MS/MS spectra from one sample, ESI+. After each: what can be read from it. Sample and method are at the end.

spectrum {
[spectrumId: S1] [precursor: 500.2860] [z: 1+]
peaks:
(70.0655, 8)
(81.0701, 15) <C6H9+>
(85.0286, 8) <C4H5O2+>
(86.0966, 14)
(93.0701, 8) <C7H9+>
(95.0857, 12) <C7H11+>
(107.0857, 12) <C8H11+>
(108.0479, 10)
(109.1013, 9) <C8H13+>
(116.0708, 15)
(121.1014, 8) <C9H13+>
(131.0857, 8) <C10H11+>
(133.1014, 9) <C10H13+>
(141.0184, 55) <C6H5O4+>
(145.0286, 10) <C9H5O2+>
(145.1013, 10) <C11H13+>
(147.1171, 8) <C11H15+>
(157.1014, 14) <C12H13+>
(159.1170, 26) <C12H15+>
(161.1327, 15) <C12H17+>
(171.1171, 15) <C13H15+>
(177.0549, 49) <C10H9O3+>
(189.1275, 7) <C13H17O+>
(197.1327, 13) <C15H17+>
(243.2110, 12) <C18H27+>
(245.1288, 11)
(245.1651, 10)
(253.1954, 67) <C19H25+>
(254.1987, 15)
(271.2060, 100) <C19H27O+>
(272.2094, 20)
(273.1600, 9)
(279.1706, 19)
(289.2166, 54) <C19H29O2+>
(290.2198, 13)
(307.2272, 17) <C19H31O3+>
}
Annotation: Tentatively 11-beta-hydroxyandrosterone-3-glucuronide, CC12CC(O)C3C(CCC4CC(OC5OC(C(=O)O)C(O)C(O)C5O)CCC43C)C1CCC2=O or a related isomer (C25H38O9, [M+NH4]+). Elutes at 3.3 min.
Ranked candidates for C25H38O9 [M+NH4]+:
  11-beta-hydroxyandrosterone-3-glucuronide, CC12CC(O)C3C(CCC4CC(OC5OC(C(=O)O)C(O)C(O)C5O)CCC43C)C1CCC2=O: 0.41
  CC12CCC3C(CCC4CC(OC5OC(C(=O)O)C(O)C(O)C5O)CC(O)C43C)C1CCC2=O: 0.07
  none of these: 0.52

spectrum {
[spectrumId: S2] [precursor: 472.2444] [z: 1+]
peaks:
(124.0759, 5) <C7H10NO+>
(168.0657, 5) <C8H10NO3+>
(180.1021, 100) <C10H14NO2+>
(181.1055, 9)
(303.1707, 20) <C17H23N2O3+>
(304.1740, 4)
(347.1605, 23) <C18H23N2O5+>
(348.1640, 5)
}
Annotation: Best ion formula, uncertain: C25H34N3O6+. Another ion of the same compound would help confirm this. Elutes at 3.3 min.

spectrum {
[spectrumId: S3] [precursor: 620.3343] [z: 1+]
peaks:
(70.0655, 4) <C4H8N+>
(72.0811, 5) <C4H10N+>
(84.0809, 3)
(86.0966, 11) <C5H12N+>
(100.0758, 2)
(106.0653, 5) <C7H8N+>
(107.0493, 11) <C7H7O+>
(112.1122, 3)
(114.0374, 4)
(116.0708, 16) <C5H10NO2+>
(120.0812, 4)
(132.0809, 3)
(137.0600, 7) <C8H9O2+>
(149.0601, 5) <C9H9O2+>
(160.0430, 11)
(177.0549, 3)
(179.0705, 2)
(205.1339, 5) <C12H17N2O+>
(206.1179, 100) <C12H16NO2+>
(207.1212, 12)
(229.1552, 5) <C11H21N2O3+>
(236.1287, 4) <C13H18NO3+>
(250.1078, 33) <C13H16NO4+>
(250.1446, 4) <C14H20NO3+>
(251.1110, 7)
(263.1397, 3)
(277.1915, 41) <C16H25N2O2+>
(278.1951, 6)
(307.2020, 4)
(363.1920, 8) <C19H27N2O5+>
(364.1956, 3)
(391.1880, 4) <C20H27N2O6+>
(454.2707, 12) <C26H36N3O4+>
(455.2762, 4)
(472.2813, 4) <C26H38N3O5+>
}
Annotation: Best ion formula, uncertain: C35H46N3O7+. A better scan would help confirm this. Elutes at 3.3 min.

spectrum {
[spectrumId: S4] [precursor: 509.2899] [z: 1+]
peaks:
(60.0813, 16) <C3H10N+>
(67.0546, 9) <C5H7+>
(69.0703, 8) <C5H9+>
(70.0655, 24) <C4H8N+>
(81.0702, 16) <C6H9+>
(85.0286, 45) <C4H5O2+>
(86.0966, 7) <C5H12N+>
(93.0700, 9) <C7H9+>
(95.0856, 13) <C7H11+>
(99.0806, 7) <C6H11O+>
(105.0701, 7) <C8H9+>
(106.0652, 12) <C7H8N+>
(107.0857, 12) <C8H11+>
(109.1013, 15) <C8H13+>
(110.0715, 8)
(116.0708, 100) <C5H10NO2+>
(117.0740, 8)
(120.0809, 80) <C8H10N+>
(121.0843, 8)
(121.1014, 16) <C9H13+>
(123.1171, 8) <C9H15+>
(125.0962, 10) <C8H13O+>
(126.0221, 30) <C2H8NO3S+>
(133.1013, 12) <C10H13+>
(135.1172, 10) <C10H15+>
(144.1021, 9) <C7H14NO2+>
(145.1011, 8) <C11H13+>
(147.1170, 8) <C11H15+>
(149.1327, 7) <C11H17+>
(160.0428, 9) <C6H10NO2S+>
(177.1643, 7) <C13H21+>
(180.1021, 28) <C10H14NO2+>
(259.1909, 10) <C14H27O4+>
(277.2165, 11) <C18H29O2+>
(384.2746, 13) <C21H38NO5+>
(509.2889, 11) <precursor>
}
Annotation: Ion C23H45N2O8S+, likely [M+H]+ of C23H44N2O8S; structure open. A better scan would help confirm this. Elutes at 3.3 min.
Ranked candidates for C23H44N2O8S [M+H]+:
  C[N+](C)(C)CC(CC(=O)[O-])OC(=O)CCCCCCCCCCCCC(=O)NCCS(=O)(=O)O (in silico): 0.12
  none of these: 0.88

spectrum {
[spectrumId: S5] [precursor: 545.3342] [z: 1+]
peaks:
(70.0655, 13) <C4H8N+>
(81.0701, 5) <C6H9+>
(85.0285, 5) <C4H5O2+>
(86.0967, 19) <C5H12N+>
(89.0599, 6)
(91.8911, 9)
(106.0654, 5) <C7H8N+>
(109.1012, 6) <C8H13+>
(116.0708, 38) <C5H10NO2+>
(120.0810, 23) <C8H10N+>
(121.1015, 7) <C9H13+>
(122.0272, 8)
(126.0222, 12)
(133.1014, 5) <C10H13+>
(144.1385, 5) <C8H18NO+>
(145.0289, 4) <C9H5O2+>
(145.1010, 4) <C11H13+>
(158.0970, 6) <C11H12N+>
(159.1172, 4) <C12H15+>
(160.0429, 8)
(169.1338, 6) <C9H17N2O+>
(176.1073, 100) <C11H14NO+>
(177.0549, 6) <C10H9O3+>
(177.1109, 13)
(178.0866, 5) <C10H12NO2+>
(213.1237, 4) <C10H17N2O3+>
(213.1601, 5) <C11H21N2O2+>
(229.1554, 12) <C11H21N2O3+>
(253.1952, 6) <C19H25+>
(257.1501, 5) <C12H21N2O4+>
(257.2228, 4) <C14H29N2O2+>
(263.1393, 12) <C14H19N2O3+>
(289.1916, 40) <C17H25N2O2+>
(290.1953, 5)
(317.1861, 14) <C18H25N2O3+>
(318.1889, 5)
}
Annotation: Ion C29H45N4O6+, likely [M+H]+ of C29H44N4O6; structure open. Elutes at 3.2 min.

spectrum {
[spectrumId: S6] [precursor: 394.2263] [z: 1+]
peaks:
(67.0547, 36) <C5H7+>
(69.0703, 26) <C5H9+>
(71.0859, 16) <C5H11+>
(72.0812, 37) <C4H10N+>
(79.0545, 16) <C6H7+>
(81.0702, 75) <C6H9+>
(83.0858, 23) <C6H11+>
(93.0700, 35) <C7H9+>
(95.0493, 68) <C6H7O+>
(95.0857, 62) <C7H11+>
(105.0701, 23) <C8H9+>
(107.0493, 34) <C7H7O+>
(107.0857, 32) <C8H11+>
(109.1014, 50) <C8H13+>
(119.0857, 31) <C9H11+>
(121.1014, 38) <C9H13+>
(123.1170, 32) <C9H15+>
(126.0222, 18) <C2H8NO3S+>
(133.1014, 31) <C10H13+>
(135.1170, 30) <C10H15+>
(137.0963, 27) <C9H13O+>
(137.1329, 18) <C10H17+>
(147.0442, 21) <C9H7O2+>
(147.1171, 34) <C11H15+>
(149.1327, 19) <C11H17+>
(159.1172, 17) <C12H15+>
(161.1327, 25) <C12H17+>
(165.1277, 22) <C11H17O+>
(263.0819, 30)
(277.2166, 100)
(278.2202, 17)
(279.2326, 23)
(281.0925, 16)
(295.2274, 30) <C18H31O3+ (loss of H5NO3S)>
(309.0873, 29)
(377.2810, 16)
}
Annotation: Best ion formula, uncertain: C18H36NO6S+. Elutes at 3.3 min.

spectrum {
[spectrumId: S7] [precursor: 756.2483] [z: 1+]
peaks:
(75.0556, 3)
(87.0266, 2)
(106.0653, 100) <C7H8N+>
(107.0687, 6)
(114.0373, 3)
(118.0653, 2)
(146.0601, 3)
(160.0429, 12) <C6H10NO2S+>
(163.0868, 31) <C9H11N2O+>
(173.0713, 6) <C10H9N2O+>
(175.0868, 3)
(189.0697, 2)
(191.0817, 10) <C10H11N2O2+>
(201.0659, 5)
(203.0817, 5) <C11H11N2O2+>
(213.0663, 2)
(217.0647, 3)
(248.1033, 11) <C12H14N3O3+>
(251.1181, 4)
(259.0717, 6)
(279.1137, 2)
(305.1248, 8)
(333.0908, 17)
(334.0938, 3)
(407.1392, 2)
(410.1828, 5)
}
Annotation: Ion C34H42N7O9S2+, likely [M+H]+ of C34H41N7O9S2; structure open. Elutes at 3.2 min.

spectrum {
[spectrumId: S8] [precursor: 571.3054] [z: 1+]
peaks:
(60.0813, 40) <C3H10N+>
(70.0656, 20) <C4H8N+>
(79.0546, 13) <C6H7+>
(81.0702, 18) <C6H9+>
(84.0447, 22) <C4H6NO+>
(85.0286, 100) <C4H5O2+>
(86.0966, 20) <C5H12N+>
(91.0544, 15) <C7H7+>
(93.0700, 23) <C7H9+>
(95.0856, 17) <C7H11+>
(104.1071, 36) <C5H14NO+>
(105.0701, 17) <C8H9+>
(106.0654, 20) <C7H8N+>
(107.0857, 22) <C8H11+>
(109.0650, 11) <C7H9O+>
(109.1013, 10) <C8H13+>
(116.0708, 48) <C5H10NO2+>
(119.0859, 18) <C9H11+>
(120.0810, 53) <C8H10N+>
(121.1013, 17) <C9H13+>
(122.0273, 26) <C3H8NO2S+>
(126.0222, 13) <C2H8NO3S+>
(130.0502, 75) <C5H8NO3+>
(131.0858, 19) <C10H11+>
(133.1013, 16) <C10H13+>
(135.0807, 11) <C9H11O+>
(137.0600, 10) <C8H9O2+>
(144.1022, 16) <C7H14NO2+>
(145.1013, 24) <C11H13+>
(147.1170, 13) <C11H15+>
(160.0430, 16) <C6H10NO2S+>
(162.0222, 12) <C5H8NO3S+>
(177.0547, 17) <C10H9O3+>
(185.1327, 11) <C14H17+>
(187.1483, 13) <C14H19+>
(263.1392, 11) <C14H19N2O3+>
}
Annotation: Best ion formula, uncertain: C26H48N2NaO8S+. Another ion of the same compound would help confirm this. Elutes at 3.3 min.

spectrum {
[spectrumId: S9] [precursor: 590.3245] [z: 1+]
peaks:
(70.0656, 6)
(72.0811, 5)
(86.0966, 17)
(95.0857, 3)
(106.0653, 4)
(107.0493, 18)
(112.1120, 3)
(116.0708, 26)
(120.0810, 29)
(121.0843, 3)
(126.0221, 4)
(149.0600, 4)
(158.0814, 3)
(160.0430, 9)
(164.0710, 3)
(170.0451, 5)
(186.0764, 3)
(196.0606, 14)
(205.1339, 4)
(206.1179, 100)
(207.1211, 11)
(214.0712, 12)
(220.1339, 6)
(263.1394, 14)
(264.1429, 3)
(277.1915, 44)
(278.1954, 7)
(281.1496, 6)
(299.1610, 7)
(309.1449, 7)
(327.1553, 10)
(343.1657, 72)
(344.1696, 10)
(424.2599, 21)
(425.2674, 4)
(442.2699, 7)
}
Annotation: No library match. Formula: undetermined. Low-mass fragments fit 120.0810 C8H10N+, 116.0708 C5H10NO2+, 107.0493 C7H7O+, 86.0966 C5H12N+, 72.0811 C4H10N+, 70.0656 C4H8N+. Elutes at 3.3 min.

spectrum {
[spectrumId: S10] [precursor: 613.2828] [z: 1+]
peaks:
(81.0702, 7) <C6H9+>
(95.0857, 7) <C7H11+>
(105.0701, 6) <C8H9+>
(107.0857, 10) <C8H11+>
(119.0858, 5) <C9H11+>
(126.0222, 100) <C2H8NO3S+>
(133.1014, 6) <C10H13+>
(135.1171, 6) <C10H15+>
(145.1014, 9) <C11H13+>
(147.1170, 8) <C11H15+>
(157.1015, 6) <C12H13+>
(159.1171, 17) <C12H15+>
(161.1327, 7) <C12H17+>
(183.1172, 6) <C14H15+>
(185.1328, 7) <C14H17+>
(199.1484, 16) <C15H19+>
(208.0642, 24) <C7H14NO4S+>
(209.1328, 35)
(211.1486, 7) <C16H19+>
(213.1639, 15) <C16H21+>
(225.1643, 6) <C17H21+>
(227.1434, 34) <C16H19O+>
(227.1797, 15) <C17H23+>
(228.1467, 5)
(237.1640, 5)
(241.1588, 7) <C17H21O+>
(241.1956, 10) <C18H25+>
(319.2426, 47)
(320.2458, 13)
(337.2530, 79)
(338.2563, 21)
(462.2680, 86)
(463.2711, 27)
(480.2790, 27)
(481.2827, 8)
(498.2890, 9)
}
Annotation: Tentatively 3-Sulfocholyltaurine, CC(CCC(=O)NCCS(=O)(=O)O)C1CCC2C3C(O)CC4CC(OS(=O)(=O)O)CCC4(C)C3CC(O)C12C or a related isomer (C26H45NO10S2, [M+NH4]+). Likely class: Steroids and steroid derivatives. Elutes at 3.3 min.
Ranked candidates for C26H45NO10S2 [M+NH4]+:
  3-Sulfocholyltaurine, CC(CCC(=O)NCCS(=O)(=O)O)C1CCC2C3C(O)CC4CC(OS(=O)(=O)O)CCC4(C)C3CC(O)C12C: 0.36
  CC(CCC(=O)NCCS(=O)(=O)O)C1CCC2C3C(OS(=O)(=O)O)CC4CC(O)CCC4(C)C3CC(O)C12C: 0.10
  none of these: 0.54

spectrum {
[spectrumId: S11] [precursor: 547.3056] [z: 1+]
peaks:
(67.0547, 7) <C5H7+>
(70.0655, 8) <C4H8N+>
(81.0701, 13) <C6H9+>
(85.0286, 10) <C4H5O2+>
(86.0966, 21) <C5H12N+>
(93.0701, 14) <C7H9+>
(95.0857, 23) <C7H11+>
(105.0701, 7) <C8H9+>
(107.0858, 12) <C8H11+>
(109.1014, 15) <C8H13+>
(116.0708, 25) <C5H10NO2+>
(119.0856, 8) <C9H11+>
(120.0809, 42) <C8H10N+>
(121.1013, 12) <C9H13+>
(122.0272, 9) <C3H8NO2S+>
(125.0962, 7) <C8H13O+>
(126.0222, 100) <C2H8NO3S+>
(133.1014, 13) <C10H13+>
(135.1169, 9) <C10H15+>
(145.1012, 10) <C11H13+>
(147.0441, 13) <C9H7O2+>
(147.1171, 17) <C11H15+>
(156.0771, 8)
(159.1169, 8) <C12H15+>
(160.0429, 7) <C6H10NO2S+>
(173.1327, 7) <C13H17+>
(177.1275, 7) <C12H17O+>
(236.1500, 16) <C10H22NO5+>
(263.1396, 11) <C14H19N2O3+>
(299.2370, 10) <C21H31O+>
(317.2480, 6) <C21H33O2+>
(323.2370, 8)
(387.2536, 69) <C24H35O4+>
(388.2568, 21)
(512.2679, 30) <C26H42NO7S+ (loss of H2O + NH3)>
(513.2712, 9)
}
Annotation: Ion C26H47N2O8S+, likely [M+NH4]+ of C26H43NO8S; structure open. Elutes at 3.3 min.

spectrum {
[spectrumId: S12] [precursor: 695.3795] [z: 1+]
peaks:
(70.0655, 7) <C4H8N+>
(81.0702, 6) <C6H9+>
(85.0650, 6) <C5H9O+>
(86.0966, 4) <C5H12N+>
(106.0653, 13) <C7H8N+>
(107.0857, 8) <C8H11+>
(114.0374, 9) <C5H8NS+>
(116.0708, 10) <C5H10NO2+>
(120.0809, 4) <C8H10N+>
(121.1013, 6) <C9H13+>
(126.0221, 71) <C2H8NO3S+>
(133.1014, 5) <C10H13+>
(135.1169, 5) <C10H15+>
(147.1170, 5) <C11H15+>
(159.1170, 11) <C12H15+>
(160.0430, 28) <C6H10NO2S+>
(161.1325, 4) <C12H17+>
(185.1328, 5) <C14H17+>
(199.1483, 13) <C15H19+>
(208.0642, 22) <C7H14NO4S+>
(209.1328, 31)
(211.1481, 5) <C16H19+>
(213.1641, 16) <C16H21+>
(225.1640, 5) <C17H21+>
(227.1434, 29) <C16H19O+>
(227.1799, 11) <C17H23+>
(241.1956, 9) <C18H25+>
(319.2422, 34)
(320.2459, 8)
(337.2530, 62)
(338.2562, 18)
(462.2678, 100)
(463.2709, 24)
(480.2783, 27)
(481.2806, 7)
(498.2884, 9) <C26H44NO6S+>
}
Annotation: Ion formula C32H59N2O12S+; adduct and structure open. Elutes at 3.3 min.

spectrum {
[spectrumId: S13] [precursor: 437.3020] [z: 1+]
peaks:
(67.0546, 14) <C5H7+>
(70.0655, 17) <C4H8N+>
(72.0812, 14) <C4H10N+>
(79.0545, 13) <C6H7+>
(81.0702, 27) <C6H9+>
(84.0809, 17) <C5H10N+>
(93.0700, 27) <C7H9+>
(95.0856, 22) <C7H11+>
(99.0805, 13) <C6H11O+>
(105.0702, 13) <C8H9+>
(107.0858, 21) <C8H11+>
(109.1013, 21) <C8H13+>
(114.0915, 35) <C6H12NO+>
(119.0857, 15) <C9H11+>
(121.1013, 21) <C9H13+>
(124.0395, 100) <C6H6NO2+>
(125.0429, 11)
(125.0963, 13) <C8H13O+>
(126.0222, 16)
(131.1181, 25) <C6H15N2O+>
(133.1014, 18) <C10H13+>
(135.1170, 10) <C10H15+>
(145.0286, 12) <C9H5O2+>
(145.1014, 13) <C11H13+>
(147.0442, 12) <C9H7O2+>
(147.0806, 14) <C10H11O+>
(147.1174, 14) <C11H15+>
(149.0964, 10) <C10H13O+>
(159.1172, 12) <C12H15+>
(163.1120, 10) <C11H15O+>
(177.0548, 98) <C10H9O3+>
(204.1023, 14) <C12H14NO2+>
(225.1639, 11) <C17H21+>
(253.1597, 15)
(401.2812, 25) <C24H37N2O3+ (loss of 2 H2O)>
(419.2906, 18) <C24H39N2O4+ (loss of H2O)>
}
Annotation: Best ion formula, uncertain: C24H41N2O5+. Another ion of the same compound would help confirm this. Elutes at 3.4 min.

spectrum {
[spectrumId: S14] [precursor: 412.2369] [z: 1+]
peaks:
(55.0548, 11) <C4H7+>
(67.0547, 26) <C5H7+>
(69.0703, 8) <C5H9+>
(79.0545, 6) <C6H7+>
(81.0701, 36) <C6H9+>
(83.0857, 17) <C6H11+>
(93.0700, 10) <C7H9+>
(95.0856, 31) <C7H11+>
(97.1013, 52) <C7H13+>
(107.0856, 19) <C8H11+>
(109.1013, 19) <C8H13+>
(121.1013, 8) <C9H13+>
(123.1170, 9) <C9H15+>
(125.0963, 72) <C8H13O+>
(126.0995, 6)
(133.1013, 6) <C10H13+>
(135.0806, 8) <C9H11O+>
(135.1170, 12) <C10H15+>
(137.1326, 10) <C10H17+>
(147.0442, 6) <C9H7O2+>
(147.1171, 8) <C11H15+>
(149.1327, 8) <C11H17+>
(153.0912, 8) <C9H13O2+>
(161.1327, 7) <C12H17+>
(171.1017, 52) <C9H15O3+>
(173.1327, 10) <C13H17+>
(177.0548, 16) <C10H9O3+>
(189.1123, 87) <C9H17O4+>
(190.1156, 8)
(241.1952, 8)
(259.2060, 8)
(277.2166, 100)
(278.2199, 19)
(279.2322, 51)
(280.2355, 11)
(295.2271, 19)
}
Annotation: Best ion formula, uncertain: C18H38NO7S+. Elutes at 3.3 min.

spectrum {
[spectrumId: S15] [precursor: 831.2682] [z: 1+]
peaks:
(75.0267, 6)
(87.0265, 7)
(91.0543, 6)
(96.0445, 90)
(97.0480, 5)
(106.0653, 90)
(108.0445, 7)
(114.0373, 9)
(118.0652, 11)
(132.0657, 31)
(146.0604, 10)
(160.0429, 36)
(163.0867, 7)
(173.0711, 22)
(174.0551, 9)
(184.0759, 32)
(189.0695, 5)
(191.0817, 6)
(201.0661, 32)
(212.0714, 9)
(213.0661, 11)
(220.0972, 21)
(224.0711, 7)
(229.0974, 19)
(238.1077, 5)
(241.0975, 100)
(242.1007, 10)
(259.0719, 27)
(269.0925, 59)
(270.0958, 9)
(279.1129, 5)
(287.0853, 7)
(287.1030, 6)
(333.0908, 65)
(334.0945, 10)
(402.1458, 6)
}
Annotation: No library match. Formula: undetermined. Low-mass fragments fit 132.0657 C5H10NO3+, 118.0652 C8H8N+, 108.0445 C6H6NO+, 106.0653 C7H8N+, 96.0445 C5H6NO+, 91.0543 C7H7+. Elutes at 3.2 min.

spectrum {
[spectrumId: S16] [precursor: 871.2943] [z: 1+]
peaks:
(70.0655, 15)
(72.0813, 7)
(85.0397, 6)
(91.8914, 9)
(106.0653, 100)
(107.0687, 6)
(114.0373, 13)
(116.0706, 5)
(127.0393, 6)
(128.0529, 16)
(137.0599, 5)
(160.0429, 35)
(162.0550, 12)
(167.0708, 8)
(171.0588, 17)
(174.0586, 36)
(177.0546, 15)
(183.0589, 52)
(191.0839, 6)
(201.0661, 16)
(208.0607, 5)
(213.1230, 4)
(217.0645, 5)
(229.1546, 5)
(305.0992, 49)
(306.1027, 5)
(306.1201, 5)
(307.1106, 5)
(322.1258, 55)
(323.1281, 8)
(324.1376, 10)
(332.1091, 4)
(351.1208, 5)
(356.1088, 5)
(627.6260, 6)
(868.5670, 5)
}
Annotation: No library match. Formula: undetermined. Low-mass fragments fit 167.0708 C9H11O3+, 137.0599 C8H9O2+, 127.0393 C6H7O3+, 106.0653 C7H8N+, 85.0397 C3H5N2O+, 72.0813 C4H10N+, 70.0655 C4H8N+. Elutes at 3.3 min.

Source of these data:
Organism or sample type: Mus musculus
MS platform: Q Exactive
Material: feces
Method: C18 positive mode DDA Q Exactive
Data set: Maternal Infant Mouse Antibiotics
Keywords: antibiotics, milk
Repository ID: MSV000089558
